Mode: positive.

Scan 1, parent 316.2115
102.0914[100.0] <C5H12NO+> | 123.1168[20.4] <C9H15+> | 167.0703[8.3] <C9H11O3+> | 182.0574[8.5] | 185.0808[6.8] <C9H13O4+> | 194.0574[30.2] | 197.0808[21.2] | 209.0809[22.1] | 263.0911[12.4] | 316.2116[38.9] <precursor>
ID: Ion C16H30NO5+, likely [M+H]+ of C16H29NO5; structure open. A better scan would help confirm this. Estimated probability 0.91. Retention 1.6 min.
Chance of each structure for C16H29NO5 [M+H]+: COC(=O)CCC(=O)OCCN1C(C)(C)CC(O)CC1(C)C, p=0.40 | C=C(CC(=O)OC)OOCCN1C(C)(C)CC(O)CC1(C)C, p=0.04 | none of these, p=0.56

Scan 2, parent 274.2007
95.0491[93.8] <C6H7O+> | 95.0856[41.5] <C7H11+> | 99.0441[79.6] <C5H7O2+> | 109.0649[45.7] <C7H9O+> | 127.0753[63.9] <C7H11O2+> | 140.1069[51.7] | 153.0911[100.0] | 179.0704[45.9] | 211.1330[46.1] <C12H19O3+ (C2H9NO lost)> | 239.1280[35.0]
ID: Best ion formula, uncertain: C14H28NO4+. A better scan would help confirm this. Estimated probability 0.76. Retention 1.6 min.

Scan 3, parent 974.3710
115.0390[10.2] <C5H7O3+> | 133.0495[7.3] <C5H9O4+> | 153.0546[8.9] <C8H9O3+> | 185.0809[100.0] <C9H13O4+> | 186.0842[7.1] | 194.0573[6.3] | 197.0808[6.7] <C10H13O4+> | 209.0809[23.3] <C11H13O4+> | 227.0915[15.3] <C11H15O5+> | 281.1016[15.5] <C14H17O6+>
ID: Best ion formula, uncertain: C40H64NO26+. Estimated probability 0.67. Retention 1.6 min.

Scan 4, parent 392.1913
85.0285[5.9] <C4H5O2+> | 107.0492[11.5] <C7H7O+> | 135.0805[7.1] | 149.0233[13.0] <C8H5O3+> | 163.0754[34.8] <C10H11O2+> | 167.0704[67.3] <C9H11O3+> | 168.0736[6.0] | 195.1017[37.7] <C11H15O3+> | 213.1122[100.0] <C11H17O4+> | 214.1156[13.6]
ID: [M+NH4]+ of C17H26O9; a weak lead is Dihydrosyringin, COc1cc(CCCO)cc(OC)c1OC1OC(CO)C(O)C(O)C1O or something close to it. Likely class: Organooxygen compounds. Estimated probability 0.62. Retention 1.6 min.
Chance of each structure for C17H26O9 [M+NH4]+: Dihydrosyringin, COc1cc(CCCO)cc(OC)c1OC1OC(CO)C(O)C(O)C1O, p=0.62 | none of these, p=0.38

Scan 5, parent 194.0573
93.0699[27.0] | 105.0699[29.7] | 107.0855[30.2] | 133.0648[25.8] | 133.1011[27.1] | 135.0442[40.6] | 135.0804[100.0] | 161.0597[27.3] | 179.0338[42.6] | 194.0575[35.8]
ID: No formula scored well. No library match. Retention 1.6 min.

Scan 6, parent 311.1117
83.0493[23.6] <C5H7O+> | 99.0441[38.3] <C5H7O2+> | 125.0959[24.4] | 197.0806[43.7] <C10H13O4+> | 206.0577[27.3] <C11H10O4+•> | 211.0759[51.0] <C14H11O2+> | 221.0810[100.0] <C12H13O4+ (C3H6O3 lost)> | 236.0680[34.7] <C12H12O5+•> | 251.0905[26.6] <C13H15O5+ (C2H4O2 lost)> | 311.1098[27.8] <precursor>
ID: Best ion formula, uncertain: C15H19O7+. A better scan would help confirm this. Estimated probability 0.69. Retention 1.6 min.

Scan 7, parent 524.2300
167.0704[15.2] <C9H11O3+> | 185.0809[100.0] <C9H13O4+> | 195.1013[31.2] <C11H15O3+> | 209.0796[39.1] <C11H13O4+> | 251.1258[48.5] | 267.1200[83.3] | 281.1009[16.3] <C14H17O6+> | 281.1357[24.7] | 337.1252[14.8] | 339.1418[30.6]
ID: Ion C22H38NO13+, likely [M+NH4]+ of C22H34O13; structure open. A better scan would help confirm this. Estimated probability 0.86. Retention 1.6 min.

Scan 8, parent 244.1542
81.0700[52.3] <C6H9+> | 95.0491[100.0] <C6H7O+> | 99.0441[25.1] <C5H7O2+> | 101.0597[45.4] <C5H9O2+> | 109.0648[35.6] <C7H9O+> | 123.0804[36.0] | 149.0962[38.2] | 153.0910[46.3] <C9H13O2+ (C3H9NO2 lost)> | 167.1067[69.1] <C10H15O2+ (C2H7NO2 lost)> | 209.1173[59.7] <C12H17O3+ (H2O + NH3 lost)>
ID: Ion C12H22NO4+, likely [M+NH4]+ of C12H18O4; structure open. Estimated probability 0.86. Retention 1.6 min.

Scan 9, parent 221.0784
87.0442[21.8] <C4H7O2+> | 133.1011[13.1] | 136.1121[40.1] | 150.0550[30.3] | 161.0961[19.9] | 163.0753[10.6] <C10H11O2+ (H3NaO2 lost)> | 175.0754[17.5] | 175.1117[12.6] | 203.1069[17.7] | 221.0785[100.0] <precursor>
ID: Ion C10H14NaO4+, likely [M+Na]+ of C10H14O4; structure open. A better scan would help confirm this. Estimated probability 0.73. Retention 1.7 min.

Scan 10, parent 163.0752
79.0545[10.0] <C6H7+ (C4H4O2 lost)> | 91.0543[8.6] <C7H7+ (C3H4O2 lost)> | 105.0336[79.2] <C7H5O+ (C3H6O lost)> | 107.0856[18.2] <C8H11+ (C2O2 lost)> | 116.9662[8.6] | 135.0805[33.7] | 136.0755[11.6] | 139.9822[25.1] | 143.0541[9.8] | 163.0755[100.0] <precursor>
ID: Ion C10H11O2+, likely [M+H]+ of C10H10O2; structure open. Estimated probability 0.86. Retention 1.7 min.
Chance of each structure for C10H10O2 [M+H]+: Benzoylacetone, CC(=O)CC(=O)c1ccccc1, p=0.07 | Allyl benzoate, C=CCOC(=O)c1ccccc1, p=0.06 | 6-methyl-1a,3a,4,6b-tetrahydroindeno[4,5-b]oxiren-5-one, CC1=C2C(C=CC3OC23)CC1=O, p=0.04 | 3,6-Dimethyl-2(3H)-benzofuranone, Cc1ccc2c(c1)OC(=O)C2C, p=0.03 | none of these, p=0.80

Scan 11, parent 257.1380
95.0491[58.5] <C6H7O+> | 99.0441[84.1] <C5H7O2+> | 107.0855[46.0] <C8H11+> | 111.0804[30.9] <C7H11O+> | 123.0441[93.4] <C7H7O2+> | 125.0961[49.9] | 141.0910[36.6] <C8H13O2+> | 155.0703[76.6] <C8H11O3+> | 183.0653[100.0] <C9H11O4+ (C4H10O lost)> | 241.1071[52.8] <C12H17O5+ (CH4 lost)>
ID: Ion formula C13H21O5+; adduct and structure open. A better scan would help confirm this. Estimated probability 0.91. Retention 1.7 min.

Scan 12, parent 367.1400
159.0806[15.4] <C11H11O+> | 187.0754[53.7] <C12H11O2+> | 204.0784[27.6] <C12H12O3+•> | 219.1017[77.7] <C13H15O3+> | 231.1016[59.8] <C14H15O3+> | 249.1121[100.0] <C14H17O4+> | 250.1159[16.1] | 257.1172[18.6] <C16H17O3+> | 285.1116[22.4] <C17H17O4+ (CH6O4 lost)> | 349.1279[16.6] <C18H21O7+ (H2O lost)>
ID: Ion C18H23O8+, likely [M+H]+ of C18H22O8; structure open. Estimated probability 0.80. Retention 1.7 min.

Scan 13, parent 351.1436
209.0962[21.2] <C15H13O+> | 211.1119[20.2] <C15H15O+> | 239.1066[88.5] <C16H15O2+> | 255.1013[30.4] <C16H15O3+ (C2H8O4 lost)> | 283.0960[100.0] <C17H15O4+ (CH8O3 lost)> | 284.0994[20.7] | 303.1219[21.8] <C17H19O5+ (CH4O2 lost)> | 315.1219[77.8] <C18H19O5+ (2 H2O lost)> | 333.1328[26.2] <C18H21O6+ (H2O lost)> | 351.1417[37.7] <precursor>
ID: Best ion formula, uncertain: C18H23O7+. This spectrum alone may not be enough to confirm it. Estimated probability 0.52. Retention 1.7 min.

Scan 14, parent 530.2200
239.1068[46.8] <C16H15O2+> | 255.1011[17.5] <C16H15O3+> | 283.0960[89.5] <C17H15O4+> | 284.0997[18.2] | 303.1216[21.4] <C17H19O5+> | 315.1220[100.0] | 316.1259[20.7] | 333.1328[66.1] <C18H21O6+> | 351.1441[79.2] <C18H23O7+> | 352.1479[16.9]
ID: Best ion formula, uncertain: C24H36NO12+. Estimated probability 0.59. Retention 1.7 min.

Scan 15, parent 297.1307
95.0491[9.1] <C6H7O+> | 95.0856[8.1] <C7H11+> | 99.0441[17.7] <C5H7O2+> | 109.0647[10.6] <C7H9O+> | 123.0804[6.8] | 155.0105[6.7] | 179.0703[7.2] <C10H11O3+> | 181.0856[7.5] <C10H13O3+> | 279.1209[8.3] <C13H20NaO5+ (H2O lost)> | 297.1307[100.0] <precursor>
ID: Ion C13H22NaO6+, likely [M+Na]+ of C13H22O6; structure open. Estimated probability 0.82. Retention 1.7 min.

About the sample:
Source: Homo sapiens
Mass spectrometer: Q Exactive
Time: day 6
Material: oral cavity swab
Method: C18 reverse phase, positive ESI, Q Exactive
Extract: ethanol-water (9:1)
